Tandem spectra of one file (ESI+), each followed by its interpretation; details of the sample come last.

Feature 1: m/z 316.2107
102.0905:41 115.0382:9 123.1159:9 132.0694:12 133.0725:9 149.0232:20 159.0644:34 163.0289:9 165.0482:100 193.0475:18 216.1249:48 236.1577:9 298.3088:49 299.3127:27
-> Best ion formula, uncertain: C16H30NO5+. A better scan would help confirm this. Elutes at 1.4 min. Energy setting: 15.

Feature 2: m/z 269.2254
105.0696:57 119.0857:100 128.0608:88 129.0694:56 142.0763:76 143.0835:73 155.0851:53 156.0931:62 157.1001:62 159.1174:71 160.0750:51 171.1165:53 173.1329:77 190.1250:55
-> Best ion formula, uncertain: C20H29+. Elutes at 1.4 min. Energy setting: 15.

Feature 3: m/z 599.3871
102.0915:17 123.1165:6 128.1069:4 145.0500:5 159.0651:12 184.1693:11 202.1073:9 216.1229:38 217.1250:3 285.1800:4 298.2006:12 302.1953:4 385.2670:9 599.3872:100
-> By mass alone: 128.1069 C7H14NO+, 123.1165 C9H15+, 102.0915 C5H12NO+. Elutes at 1.3 min. Energy setting: 15.

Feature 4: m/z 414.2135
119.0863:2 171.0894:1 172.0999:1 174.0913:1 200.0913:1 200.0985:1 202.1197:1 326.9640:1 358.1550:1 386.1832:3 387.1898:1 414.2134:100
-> Best ion formula, uncertain: C21H33KN3O3+. This ion alone may not settle the call. Confidence 0.70. Elutes at 1.3 min. Energy setting: 15.
Annotated peaks: 414.2134 C21H33KN3O3+ precursor; 386.1832 C19H29KN3O3+ (C2H4 lost); 174.0913 C11H12NO+; 172.0999 C11H12N2+•; 171.0894 C6H16KN2O+; 119.0863 C9H11+

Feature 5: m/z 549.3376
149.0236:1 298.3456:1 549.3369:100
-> Best ion formula, uncertain: C26H54KO9+. This ion alone may not settle the call. Elutes at 1.5 min. Energy setting: 15.

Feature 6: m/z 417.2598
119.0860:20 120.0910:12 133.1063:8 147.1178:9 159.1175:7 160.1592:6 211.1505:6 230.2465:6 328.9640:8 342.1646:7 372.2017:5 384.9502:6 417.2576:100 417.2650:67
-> By mass alone: 159.1175 C12H15+, 119.0860 C9H11+. Elutes at 1.4 min. Energy setting: 15.

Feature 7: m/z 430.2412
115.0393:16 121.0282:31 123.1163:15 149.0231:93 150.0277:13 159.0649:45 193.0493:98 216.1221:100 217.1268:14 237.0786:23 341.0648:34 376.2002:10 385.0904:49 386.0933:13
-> [M+H]+ of C21H35NO8, probably COC(=O)CCC(=O)OCCN1C(C)(C)CC(OC(=O)CCC(=O)OC)CC1(C)C. A better scan would help confirm this. Confidence 0.73. Elutes at 1.3 min. Energy setting: 15.
Candidates for C21H35NO8 [M+H]+, with the chance of each: COC(=O)CCC(=O)OCCN1C(C)(C)CC(OC(=O)CCC(=O)OC)CC1(C)C (0.73); not listed (0.27)
Annotated peaks: 216.1221 C10H18NO4+; 159.0649 C7H11O4+ (*CCOC(=O)CCC(=O)OC); 123.1163 C9H15+; 115.0393 C5H7O3+ (*C(=O)CCC(=O)OC)

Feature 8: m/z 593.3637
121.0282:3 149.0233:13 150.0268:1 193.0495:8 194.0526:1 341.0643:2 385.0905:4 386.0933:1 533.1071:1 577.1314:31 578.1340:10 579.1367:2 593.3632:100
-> Ion formula C28H58KO10+; adduct and structure open. This ion alone may not settle the call. Elutes at 1.4 min. Energy setting: 15.

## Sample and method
MS platform: Waters SYNAPT G2-S
